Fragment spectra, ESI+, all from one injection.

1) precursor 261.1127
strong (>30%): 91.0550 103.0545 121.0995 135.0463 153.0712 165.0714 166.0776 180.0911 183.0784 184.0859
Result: The ion is C15H17O4+. A better scan would help confirm this. Observed at 3.8 min.

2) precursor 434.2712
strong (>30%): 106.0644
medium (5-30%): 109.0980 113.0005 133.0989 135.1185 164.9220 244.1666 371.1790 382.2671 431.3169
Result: By mass alone: 106.0644 C7H8N+. Observed at 7.4 min.

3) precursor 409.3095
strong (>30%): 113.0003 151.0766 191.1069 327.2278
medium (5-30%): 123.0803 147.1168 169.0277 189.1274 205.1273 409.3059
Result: By mass alone: 147.1168 C11H15+, 123.0803 C8H11O+. Observed at 8.0 min.

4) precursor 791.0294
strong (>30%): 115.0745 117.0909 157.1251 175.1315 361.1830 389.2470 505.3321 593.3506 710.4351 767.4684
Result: By mass alone: 117.0909 C6H13O2+. Observed at 8.9 min.

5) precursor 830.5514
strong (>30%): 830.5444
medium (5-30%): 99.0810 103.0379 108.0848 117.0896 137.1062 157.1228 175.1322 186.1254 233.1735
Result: By mass alone: 157.1228 C9H17O2+, 99.0810 C6H11O+. Observed at 9.0 min.

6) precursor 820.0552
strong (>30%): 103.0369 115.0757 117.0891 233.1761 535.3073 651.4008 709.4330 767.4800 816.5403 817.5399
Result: By mass alone: 115.0757 C6H11O2+. Observed at 9.0 min.

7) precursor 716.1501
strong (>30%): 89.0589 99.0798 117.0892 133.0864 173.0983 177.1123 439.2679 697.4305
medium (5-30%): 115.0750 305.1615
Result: By mass alone: 133.0864 C6H13O3+, 89.0589 C4H9O2+. Often a marker: 133.0864 (polyethylene glycol unit), 89.0589 (polyethylene glycol unit); isomers are possible. Observed at 9.4 min.

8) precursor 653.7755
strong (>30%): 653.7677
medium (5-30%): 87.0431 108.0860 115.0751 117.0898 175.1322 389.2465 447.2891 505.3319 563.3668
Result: By mass alone: 115.0751 C6H11O2+. Observed at 9.9 min.

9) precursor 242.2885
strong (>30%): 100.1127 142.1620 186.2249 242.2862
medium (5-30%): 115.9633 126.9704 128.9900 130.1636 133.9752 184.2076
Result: Losses from the precursor: C4H8 to 186.2249. Observed at 13.5 min.

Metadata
Source: Mus musculus
MS platform: maXis
Sample metadata: time: day after treatment: d12; treatment: drinking water only (control); treatment stage: Post-treatment; method: C18 reverse phase, positive ESI LC-MS/MS; material: feces
MassIVE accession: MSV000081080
